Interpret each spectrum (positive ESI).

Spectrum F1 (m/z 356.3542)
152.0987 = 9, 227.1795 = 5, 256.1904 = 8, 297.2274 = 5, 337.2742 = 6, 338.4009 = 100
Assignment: Ion formula C22H46NO2+; adduct and structure open. Much of the strong signal is not assigned to this ion. tR 26.2 min.

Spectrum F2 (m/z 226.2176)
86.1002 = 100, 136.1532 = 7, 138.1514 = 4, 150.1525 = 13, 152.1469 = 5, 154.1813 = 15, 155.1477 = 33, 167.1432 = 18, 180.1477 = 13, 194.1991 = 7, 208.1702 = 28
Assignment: Best ion formula, uncertain: C14H28NO+. Much of the strong signal is not assigned to this ion. tR 26.3 min.

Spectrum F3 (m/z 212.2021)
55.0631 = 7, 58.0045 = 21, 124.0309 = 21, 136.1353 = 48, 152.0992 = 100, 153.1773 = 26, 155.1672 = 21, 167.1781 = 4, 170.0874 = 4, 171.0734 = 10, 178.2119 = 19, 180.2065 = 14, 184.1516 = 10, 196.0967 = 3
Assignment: Best ion formula, uncertain: C13H26NO+. Much of the strong signal is not assigned to this ion. tR 26.2 min.

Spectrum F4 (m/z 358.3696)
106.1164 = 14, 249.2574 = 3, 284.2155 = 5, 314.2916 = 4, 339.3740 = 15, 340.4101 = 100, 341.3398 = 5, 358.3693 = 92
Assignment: Best ion formula, uncertain: C22H48NO2+. A better scan would help confirm this. tR 26.5 min.

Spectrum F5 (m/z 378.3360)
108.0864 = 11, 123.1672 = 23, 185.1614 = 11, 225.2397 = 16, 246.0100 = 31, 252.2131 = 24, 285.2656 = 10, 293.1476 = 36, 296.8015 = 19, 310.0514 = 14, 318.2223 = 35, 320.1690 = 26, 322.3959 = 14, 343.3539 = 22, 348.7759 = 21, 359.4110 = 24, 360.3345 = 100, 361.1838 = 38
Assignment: Ion formula C22H45NNaO2+; adduct and structure open. Another ion of the same compound would help confirm this. Much of the strong signal is not assigned to this ion. tR 26.4 min.

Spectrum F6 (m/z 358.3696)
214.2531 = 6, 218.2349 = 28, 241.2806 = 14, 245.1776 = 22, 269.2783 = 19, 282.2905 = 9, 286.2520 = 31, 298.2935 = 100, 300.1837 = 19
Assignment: Best ion formula, uncertain: C22H48NO2+. tR 27.0 min.

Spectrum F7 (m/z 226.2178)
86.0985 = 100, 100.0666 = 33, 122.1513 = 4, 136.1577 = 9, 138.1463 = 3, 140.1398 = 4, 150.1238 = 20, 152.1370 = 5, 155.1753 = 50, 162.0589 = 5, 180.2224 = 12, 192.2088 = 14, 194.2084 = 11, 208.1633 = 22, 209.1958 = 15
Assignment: Ion formula C14H28NO+; adduct and structure open. A better scan would help confirm this. Much of the strong signal is not assigned to this ion. tR 26.7 min.

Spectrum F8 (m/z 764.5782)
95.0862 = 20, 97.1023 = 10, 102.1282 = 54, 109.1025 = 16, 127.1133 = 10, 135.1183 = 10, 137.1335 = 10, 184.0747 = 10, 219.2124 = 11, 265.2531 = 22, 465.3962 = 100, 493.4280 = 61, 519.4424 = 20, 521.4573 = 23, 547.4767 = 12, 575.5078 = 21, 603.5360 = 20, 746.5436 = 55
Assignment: By mass alone: 137.1335 C10H17+, 102.1282 C6H16N+, 95.0862 C7H11+. tR 26.2 min.

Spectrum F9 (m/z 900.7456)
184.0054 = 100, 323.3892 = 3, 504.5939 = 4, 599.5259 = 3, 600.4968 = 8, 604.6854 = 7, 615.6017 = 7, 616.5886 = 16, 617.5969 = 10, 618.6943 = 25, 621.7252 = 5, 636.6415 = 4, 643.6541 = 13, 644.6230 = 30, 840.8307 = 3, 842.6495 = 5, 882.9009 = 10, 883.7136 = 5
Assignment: Ion formula C52H103NO8P+; adduct and structure open. A better scan would help confirm this. tR 26.2 min.

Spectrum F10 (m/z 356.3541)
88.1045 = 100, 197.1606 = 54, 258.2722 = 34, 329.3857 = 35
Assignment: Ion formula C22H46NO2+; adduct and structure open. tR 26.8 min.

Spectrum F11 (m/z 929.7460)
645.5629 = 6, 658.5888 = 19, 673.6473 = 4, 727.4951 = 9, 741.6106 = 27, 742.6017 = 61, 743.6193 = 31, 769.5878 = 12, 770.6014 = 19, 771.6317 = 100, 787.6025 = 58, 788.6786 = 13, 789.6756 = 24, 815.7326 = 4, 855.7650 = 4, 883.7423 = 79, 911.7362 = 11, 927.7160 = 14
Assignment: Precursor loses H2O to 911.7362, CH2O2 to 883.7423. tR 27.0 min.

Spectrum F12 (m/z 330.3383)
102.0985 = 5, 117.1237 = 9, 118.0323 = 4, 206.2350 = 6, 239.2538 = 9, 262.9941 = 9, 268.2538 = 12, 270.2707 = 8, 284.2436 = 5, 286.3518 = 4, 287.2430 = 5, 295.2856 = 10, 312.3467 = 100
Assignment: Best ion formula, uncertain: C20H44NO2+. Much of the strong signal is not assigned to this ion. tR 26.7 min.

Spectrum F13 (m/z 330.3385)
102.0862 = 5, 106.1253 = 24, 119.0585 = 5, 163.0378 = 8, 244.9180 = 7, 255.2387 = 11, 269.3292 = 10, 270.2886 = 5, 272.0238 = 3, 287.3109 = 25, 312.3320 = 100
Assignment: Best ion formula, uncertain: C20H44NO2+. tR 26.8 min.

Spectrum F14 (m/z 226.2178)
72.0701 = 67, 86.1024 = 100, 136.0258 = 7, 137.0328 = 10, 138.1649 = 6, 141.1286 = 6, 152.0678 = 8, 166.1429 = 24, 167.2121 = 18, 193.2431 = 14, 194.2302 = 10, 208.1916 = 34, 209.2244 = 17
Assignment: Best ion formula, uncertain: C14H28NO+. A better scan would help confirm this. Much of the strong signal is not assigned to this ion. tR 26.4 min.

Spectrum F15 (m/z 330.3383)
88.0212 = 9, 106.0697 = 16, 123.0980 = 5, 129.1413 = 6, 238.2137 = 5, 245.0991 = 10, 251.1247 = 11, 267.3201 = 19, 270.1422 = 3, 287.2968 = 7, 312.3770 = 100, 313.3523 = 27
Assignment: Ion formula C20H44NO2+; adduct and structure open. Much of the strong signal is not assigned to this ion. tR 26.5 min.

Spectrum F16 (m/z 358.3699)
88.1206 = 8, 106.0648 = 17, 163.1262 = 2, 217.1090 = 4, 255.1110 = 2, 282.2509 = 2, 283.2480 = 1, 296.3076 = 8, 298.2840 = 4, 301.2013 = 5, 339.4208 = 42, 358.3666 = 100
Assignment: Best ion formula, uncertain: C22H48NO2+. tR 26.8 min.

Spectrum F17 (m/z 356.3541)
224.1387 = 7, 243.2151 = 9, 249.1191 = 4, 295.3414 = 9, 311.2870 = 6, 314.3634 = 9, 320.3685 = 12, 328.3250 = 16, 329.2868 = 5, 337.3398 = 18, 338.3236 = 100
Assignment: Ion formula C22H46NO2+; adduct and structure open. tR 26.9 min.

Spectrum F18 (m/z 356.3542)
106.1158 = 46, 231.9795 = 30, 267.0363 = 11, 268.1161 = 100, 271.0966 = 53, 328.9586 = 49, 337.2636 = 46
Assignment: Ion formula C22H46NO2+; adduct and structure open. Much of the strong signal is not assigned to this ion. tR 26.3 min.

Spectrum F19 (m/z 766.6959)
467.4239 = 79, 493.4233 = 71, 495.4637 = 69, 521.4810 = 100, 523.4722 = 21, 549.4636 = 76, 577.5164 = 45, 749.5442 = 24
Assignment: Best ion formula, uncertain: C47H92NO6+. tR 26.8 min.

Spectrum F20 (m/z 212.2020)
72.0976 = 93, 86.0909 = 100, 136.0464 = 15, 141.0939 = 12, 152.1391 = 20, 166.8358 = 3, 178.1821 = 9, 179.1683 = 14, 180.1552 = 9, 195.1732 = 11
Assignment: Best ion formula, uncertain: C13H26NO+. Much of the strong signal is not assigned to this ion. tR 26.5 min.

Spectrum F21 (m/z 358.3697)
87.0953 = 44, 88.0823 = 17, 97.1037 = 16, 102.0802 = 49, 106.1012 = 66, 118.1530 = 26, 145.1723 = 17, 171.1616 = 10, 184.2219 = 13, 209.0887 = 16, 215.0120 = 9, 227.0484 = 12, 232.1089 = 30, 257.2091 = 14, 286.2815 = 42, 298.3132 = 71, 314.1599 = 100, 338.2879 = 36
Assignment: Ion formula C22H48NO2+; adduct and structure open. tR 26.7 min.

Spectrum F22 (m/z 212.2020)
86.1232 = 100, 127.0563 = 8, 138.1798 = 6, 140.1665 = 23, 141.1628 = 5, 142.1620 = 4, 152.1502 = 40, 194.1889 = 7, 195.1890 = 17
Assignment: Best ion formula, uncertain: C13H26NO+. Much of the strong signal is not assigned to this ion. tR 26.7 min.

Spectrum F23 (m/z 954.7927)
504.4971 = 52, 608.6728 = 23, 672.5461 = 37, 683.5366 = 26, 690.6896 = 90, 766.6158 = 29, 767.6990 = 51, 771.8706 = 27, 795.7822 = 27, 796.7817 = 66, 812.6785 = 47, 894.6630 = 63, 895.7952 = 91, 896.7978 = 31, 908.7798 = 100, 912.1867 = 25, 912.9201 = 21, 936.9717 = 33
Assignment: Best ion formula, uncertain: C56H109NO8P+. Another ion of the same compound would help confirm this. tR 26.6 min.

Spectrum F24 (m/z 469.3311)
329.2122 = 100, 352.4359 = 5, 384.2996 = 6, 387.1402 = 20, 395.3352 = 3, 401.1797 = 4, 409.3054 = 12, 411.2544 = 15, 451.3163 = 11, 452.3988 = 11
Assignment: Best ion formula, uncertain: C28H46NaO4+. (p = 0.54). tR 26.4 min.
Peak formulas, by exact mass: 329.2122 = C21H29O3+; 411.2544 = C24H36NaO4+ (loss of C4H10)

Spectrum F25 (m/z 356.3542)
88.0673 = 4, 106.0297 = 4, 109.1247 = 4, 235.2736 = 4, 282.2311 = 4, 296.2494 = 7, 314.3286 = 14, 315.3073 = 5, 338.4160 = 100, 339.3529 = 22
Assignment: Ion formula C22H46NO2+; adduct and structure open. Much of the strong signal is not assigned to this ion. tR 26.5 min.

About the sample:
Sample origin: Homo sapiens
Acquired on: LTQ Orbitrap Velos
Study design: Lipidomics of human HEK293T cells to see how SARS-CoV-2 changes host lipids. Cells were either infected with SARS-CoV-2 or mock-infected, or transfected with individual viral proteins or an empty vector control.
Treatment: viral protein NSP9 plasmid
Strain: HEK293T
Material: cells
Time: 48 h
Title: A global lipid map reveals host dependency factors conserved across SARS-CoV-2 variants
